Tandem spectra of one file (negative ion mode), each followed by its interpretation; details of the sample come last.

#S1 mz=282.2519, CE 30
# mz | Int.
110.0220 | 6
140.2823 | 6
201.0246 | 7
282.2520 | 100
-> Best ion formula, uncertain: C18H33O2-. The selected precursor is its M+1 isotope peak. tR 450 s.

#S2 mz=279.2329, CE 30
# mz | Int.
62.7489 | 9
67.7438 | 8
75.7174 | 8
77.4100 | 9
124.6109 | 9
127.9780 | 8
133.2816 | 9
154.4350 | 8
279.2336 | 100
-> Best ion formula, uncertain: C18H31O2-. Another ion of the same compound would help confirm this. tR 450 s.

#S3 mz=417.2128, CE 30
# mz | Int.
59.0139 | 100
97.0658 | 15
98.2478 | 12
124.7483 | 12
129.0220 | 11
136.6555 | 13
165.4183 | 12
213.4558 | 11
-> Best ion formula, uncertain: C20H33O9-. Confidence 0.52. The spectrum may be mixed. tR 450 s.
Peak assignments: 97.0658: C6H9O-; 59.0139: C2H3O2-

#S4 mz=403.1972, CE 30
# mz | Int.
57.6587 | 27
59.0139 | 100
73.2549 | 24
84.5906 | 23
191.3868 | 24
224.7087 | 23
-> Ion formula C19H31O9-; adduct and structure open. A better scan would help confirm this. Much of the strong signal is not assigned to this ion. The spectrum may be mixed. tR 450 s.

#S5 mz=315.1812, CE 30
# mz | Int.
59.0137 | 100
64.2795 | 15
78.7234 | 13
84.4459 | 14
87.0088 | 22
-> Ion formula C16H27O6-; adduct and structure open. Confidence 0.99. The spectrum may be mixed. tR 450 s.
Peak assignments: 87.0088: C3H3O3-; 59.0137: C2H3O2-

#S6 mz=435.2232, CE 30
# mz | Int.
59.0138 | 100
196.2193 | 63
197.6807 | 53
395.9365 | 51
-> Best ion formula, uncertain: C20H35O10-. A better scan would help confirm this. Confidence 0.88. tR 450 s.
Peak assignments: 59.0138: C2H3O2-

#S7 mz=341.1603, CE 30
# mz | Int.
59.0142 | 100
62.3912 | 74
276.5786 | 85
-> Ion formula C17H25O7-; adduct and structure open. A better scan would help confirm this. The spectrum may be mixed. tR 450 s.

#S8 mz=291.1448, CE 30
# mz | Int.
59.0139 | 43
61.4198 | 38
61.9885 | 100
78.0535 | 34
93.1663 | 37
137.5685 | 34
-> Ion formula C13H23O7-; adduct and structure open. Another ion of the same compound would help confirm this. Much of the strong signal is not assigned to this ion. tR 451 s.

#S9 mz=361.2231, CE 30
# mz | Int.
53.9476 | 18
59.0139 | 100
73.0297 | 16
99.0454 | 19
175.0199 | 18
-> Best ion formula, uncertain: C18H33O7-. Confidence 0.72. The spectrum may be mixed. tR 451 s.
Peak assignments: 99.0454: C5H7O2-; 73.0297: C3H5O2-; 59.0139: C2H3O2-

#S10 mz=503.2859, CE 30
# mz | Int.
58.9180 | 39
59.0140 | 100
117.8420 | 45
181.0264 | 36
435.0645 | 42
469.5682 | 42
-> Best ion formula, uncertain: C25H43O10-. Another ion of the same compound would help confirm this. Much of the strong signal is not assigned to this ion. The spectrum may be mixed. tR 451 s.

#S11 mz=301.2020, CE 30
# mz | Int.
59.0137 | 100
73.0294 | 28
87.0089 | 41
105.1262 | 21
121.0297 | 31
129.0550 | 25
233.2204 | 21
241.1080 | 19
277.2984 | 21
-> Best ion formula, uncertain: C16H29O5-. Confidence 0.68. The spectrum may be mixed. tR 451 s.
Peak assignments: 129.0550: C6H9O3-; 121.0297: C7H5O2-; 87.0089: C3H3O3-; 73.0294: C3H5O2-; 59.0137: C2H3O2-

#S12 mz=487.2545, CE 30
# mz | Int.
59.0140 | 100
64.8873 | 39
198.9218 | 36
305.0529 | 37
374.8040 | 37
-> Best ion formula, uncertain: C24H39O10-. The spectrum may be mixed. tR 451 s.

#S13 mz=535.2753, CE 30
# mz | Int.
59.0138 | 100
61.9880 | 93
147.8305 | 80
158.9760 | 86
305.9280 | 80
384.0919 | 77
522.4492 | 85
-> Best ion formula, uncertain: C25H43O12-. Another ion of the same compound would help confirm this. Much of the strong signal is not assigned to this ion. tR 451 s.

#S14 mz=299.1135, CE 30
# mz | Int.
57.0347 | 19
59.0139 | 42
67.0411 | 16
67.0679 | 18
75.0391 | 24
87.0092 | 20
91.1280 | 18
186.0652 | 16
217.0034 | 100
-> Best ion formula, uncertain: C14H19O7-. A better scan would help confirm this. The spectrum may be mixed. tR 451 s.

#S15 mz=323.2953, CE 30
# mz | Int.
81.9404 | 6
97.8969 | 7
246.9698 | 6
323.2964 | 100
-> Best ion formula, uncertain: C21H39O2-. A better scan would help confirm this. tR 451 s.

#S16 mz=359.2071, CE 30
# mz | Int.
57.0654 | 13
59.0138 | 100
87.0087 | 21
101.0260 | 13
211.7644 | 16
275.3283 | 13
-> Best ion formula, uncertain: C18H31O7-. Confidence 0.68. The spectrum may be mixed. tR 452 s.
Peak assignments: 87.0087: C3H3O3-; 59.0138: C2H3O2-

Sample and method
Sample origin: Caenorhabditis elegans
MS platform: Thermo Orbitrap ID-X Tribrid
This injection: genotype: osm-8(dr170) mutant; time: day 1 adult; material: whole worms (day 1 adults); method: negative mode lipidomics, C18; medium: NGM plates with OP50, 51 mM NaCl; chromatography: Reversed phase; Thermo Accucore Vanquish C18+ UHPLC (100 x 2.1mm, 1.5um)
Dataset: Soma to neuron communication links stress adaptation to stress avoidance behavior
